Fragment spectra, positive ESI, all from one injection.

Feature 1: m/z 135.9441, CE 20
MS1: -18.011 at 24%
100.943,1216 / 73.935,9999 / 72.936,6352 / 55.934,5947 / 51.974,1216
Reads as inorganic or metal-containing ion. tR 1393 s.

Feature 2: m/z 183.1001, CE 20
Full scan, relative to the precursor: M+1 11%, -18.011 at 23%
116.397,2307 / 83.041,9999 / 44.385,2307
Best ion formula, uncertain: C10H15O3+. A better scan would help confirm this. Much of the strong signal is not assigned to this ion. tR 1374 s.

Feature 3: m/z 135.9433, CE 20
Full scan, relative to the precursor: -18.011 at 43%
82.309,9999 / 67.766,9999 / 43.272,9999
Reads as inorganic or metal-containing ion. A better scan would help confirm this. tR 1382 s.

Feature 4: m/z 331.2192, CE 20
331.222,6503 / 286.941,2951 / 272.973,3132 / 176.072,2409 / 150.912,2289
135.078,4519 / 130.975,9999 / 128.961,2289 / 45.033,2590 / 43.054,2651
By mass alone: 45.033 C2H5O+, 43.054 C3H7+. tR 1373 s.

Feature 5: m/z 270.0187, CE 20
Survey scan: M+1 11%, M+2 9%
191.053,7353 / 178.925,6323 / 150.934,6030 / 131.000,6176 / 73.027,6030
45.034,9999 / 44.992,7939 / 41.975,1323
By mass alone: 73.027 C3H5O2+, 45.034 C2H5O+. tR 1381 s.

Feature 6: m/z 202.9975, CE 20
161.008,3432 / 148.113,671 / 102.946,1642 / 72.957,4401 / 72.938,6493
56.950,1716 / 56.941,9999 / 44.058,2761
Reads as inorganic or metal-containing ion. tR 1377 s.

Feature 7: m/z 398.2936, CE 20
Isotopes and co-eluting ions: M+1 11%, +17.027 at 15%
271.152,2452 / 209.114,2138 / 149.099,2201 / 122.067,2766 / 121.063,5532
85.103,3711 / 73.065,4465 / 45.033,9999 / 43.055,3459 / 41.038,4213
By mass alone: 73.065 C4H9O+, 45.033 C2H5O+, 41.038 C3H5+. tR 1394 s.

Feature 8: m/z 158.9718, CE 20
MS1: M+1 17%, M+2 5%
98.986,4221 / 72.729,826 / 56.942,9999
Likely iron adduct ion: FeC4H7O3+. A better scan would help confirm this. tR 1378 s.

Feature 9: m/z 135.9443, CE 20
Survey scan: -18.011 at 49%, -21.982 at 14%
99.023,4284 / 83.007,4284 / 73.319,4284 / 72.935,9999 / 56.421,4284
Reads as inorganic or metal-containing ion. A better scan would help confirm this. tR 1379 s.

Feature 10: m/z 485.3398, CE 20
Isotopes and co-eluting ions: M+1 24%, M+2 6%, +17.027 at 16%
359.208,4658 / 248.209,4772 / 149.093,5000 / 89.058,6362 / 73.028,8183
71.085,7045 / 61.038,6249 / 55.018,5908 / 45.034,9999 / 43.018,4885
By mass alone: 73.028 C3H5O2+, 71.085 C5H11+, 55.018 C3H3O+, 45.034 C2H5O+, 43.018 C2H3O+. tR 1376 s.

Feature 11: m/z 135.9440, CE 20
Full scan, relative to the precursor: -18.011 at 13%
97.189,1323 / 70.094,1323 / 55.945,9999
Reads as inorganic or metal-containing ion. A better scan would help confirm this. tR 1392 s.

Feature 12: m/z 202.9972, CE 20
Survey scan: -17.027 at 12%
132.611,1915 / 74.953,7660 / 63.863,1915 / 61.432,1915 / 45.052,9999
Reads as inorganic or metal-containing ion. A better scan would help confirm this. tR 1395 s.

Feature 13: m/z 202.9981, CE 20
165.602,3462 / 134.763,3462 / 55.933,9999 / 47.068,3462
Reads as inorganic or metal-containing ion. A better scan would help confirm this. tR 1374 s.

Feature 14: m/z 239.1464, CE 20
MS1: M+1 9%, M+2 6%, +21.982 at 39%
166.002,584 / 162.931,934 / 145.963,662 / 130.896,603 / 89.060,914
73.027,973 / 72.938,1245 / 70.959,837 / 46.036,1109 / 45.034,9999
Ion C10H23O6+, likely [M+H]+ of C10H22O6; structure open. A better scan would help confirm this. tR 1377 s.
Peak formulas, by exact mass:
- 45.034 C2H5O+
- 73.027 C3H5O2+
- 89.060 C4H9O2+
Ranked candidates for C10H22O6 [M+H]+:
- 27% pentaethylene glycol, OCCOCCOCCOCCOCCO
- 73% something else

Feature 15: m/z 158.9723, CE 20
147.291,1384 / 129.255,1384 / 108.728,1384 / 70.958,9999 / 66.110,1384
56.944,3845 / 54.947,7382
Reads as inorganic or metal-containing ion. tR 1395 s.

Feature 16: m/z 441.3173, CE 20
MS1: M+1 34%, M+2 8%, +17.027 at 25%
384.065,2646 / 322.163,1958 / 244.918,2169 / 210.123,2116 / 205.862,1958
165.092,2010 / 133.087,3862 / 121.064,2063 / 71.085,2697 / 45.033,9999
Ion C25H45O6+, likely [M+H]+ of C25H44O6; structure open. tR 1387 s.

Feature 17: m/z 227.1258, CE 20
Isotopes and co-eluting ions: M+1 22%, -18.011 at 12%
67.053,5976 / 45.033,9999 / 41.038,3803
Best ion formula, uncertain: C12H19O4+. tR 1379 s.
Peak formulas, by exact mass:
- 41.038 C3H5+
- 45.033 C2H5O+
- 67.053 C5H7+

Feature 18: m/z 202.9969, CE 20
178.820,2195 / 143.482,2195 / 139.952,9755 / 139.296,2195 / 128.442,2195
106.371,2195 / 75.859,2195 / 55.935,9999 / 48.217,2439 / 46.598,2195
Reads as inorganic or metal-containing ion. A better scan would help confirm this. tR 1378 s.

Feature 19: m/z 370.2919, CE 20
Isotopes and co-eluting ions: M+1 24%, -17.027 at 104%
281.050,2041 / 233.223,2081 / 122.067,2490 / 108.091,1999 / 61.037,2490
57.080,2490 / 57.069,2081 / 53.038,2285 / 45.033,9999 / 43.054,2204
Best ion formula, uncertain: C21H40NO4+. Much of the strong signal is not assigned to this ion. tR 1389 s.

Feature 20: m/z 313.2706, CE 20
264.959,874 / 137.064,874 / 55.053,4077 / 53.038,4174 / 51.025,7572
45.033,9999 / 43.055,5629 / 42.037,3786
Best ion formula, uncertain: C19H37O3+. tR 1383 s.
Peak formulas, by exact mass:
- 45.033 C2H5O+
- 53.038 C4H5+
- 55.053 C4H7+

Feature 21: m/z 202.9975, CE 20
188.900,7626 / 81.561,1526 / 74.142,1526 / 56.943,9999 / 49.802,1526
Reads as inorganic or metal-containing ion. A better scan would help confirm this. tR 1375 s.

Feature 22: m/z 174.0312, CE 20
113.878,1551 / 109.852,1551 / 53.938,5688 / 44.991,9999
Reads as inorganic or metal-containing ion. tR 1383 s.

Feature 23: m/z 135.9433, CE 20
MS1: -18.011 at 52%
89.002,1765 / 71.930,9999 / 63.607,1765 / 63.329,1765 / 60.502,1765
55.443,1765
Reads as inorganic or metal-containing ion. A better scan would help confirm this. tR 1374 s.

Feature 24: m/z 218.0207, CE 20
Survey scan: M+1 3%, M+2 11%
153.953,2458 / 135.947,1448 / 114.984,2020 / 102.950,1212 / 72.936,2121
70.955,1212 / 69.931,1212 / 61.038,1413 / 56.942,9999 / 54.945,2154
Reads as inorganic or metal-containing ion. tR 1386 s.

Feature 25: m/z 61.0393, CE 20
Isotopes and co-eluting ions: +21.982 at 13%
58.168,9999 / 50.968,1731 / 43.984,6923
Best ion formula, uncertain: CH5N2O+. A better scan would help confirm this. Much of the strong signal is not assigned to this ion. tR 1385 s.

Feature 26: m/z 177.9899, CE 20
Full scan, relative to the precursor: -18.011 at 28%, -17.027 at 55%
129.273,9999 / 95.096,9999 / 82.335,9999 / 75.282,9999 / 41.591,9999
Reads as inorganic or metal-containing ion. A better scan would help confirm this. tR 1394 s.

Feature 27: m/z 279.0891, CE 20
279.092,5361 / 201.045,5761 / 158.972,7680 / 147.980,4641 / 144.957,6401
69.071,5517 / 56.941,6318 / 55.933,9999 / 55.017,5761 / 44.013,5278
By mass alone: 55.017 C3H3O+. The spectrum may be mixed. tR 1377 s.

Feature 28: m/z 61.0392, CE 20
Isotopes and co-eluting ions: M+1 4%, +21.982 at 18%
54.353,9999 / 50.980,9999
Best ion formula, uncertain: CH5N2O+. A better scan would help confirm this. Much of the strong signal is not assigned to this ion. tR 1387 s.

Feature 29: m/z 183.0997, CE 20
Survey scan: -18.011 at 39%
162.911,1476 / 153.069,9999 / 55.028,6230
Best ion formula, uncertain: C10H15O3+. A better scan would help confirm this. Much of the strong signal is not assigned to this ion. tR 1375 s.

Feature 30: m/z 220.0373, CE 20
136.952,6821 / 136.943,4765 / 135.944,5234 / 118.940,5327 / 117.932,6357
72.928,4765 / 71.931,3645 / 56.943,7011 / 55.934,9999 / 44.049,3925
Reads as inorganic or metal-containing ion. tR 1373 s.

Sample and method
Organism or sample type: Homo sapiens
MS platform: Bruker TIMS tof MS
This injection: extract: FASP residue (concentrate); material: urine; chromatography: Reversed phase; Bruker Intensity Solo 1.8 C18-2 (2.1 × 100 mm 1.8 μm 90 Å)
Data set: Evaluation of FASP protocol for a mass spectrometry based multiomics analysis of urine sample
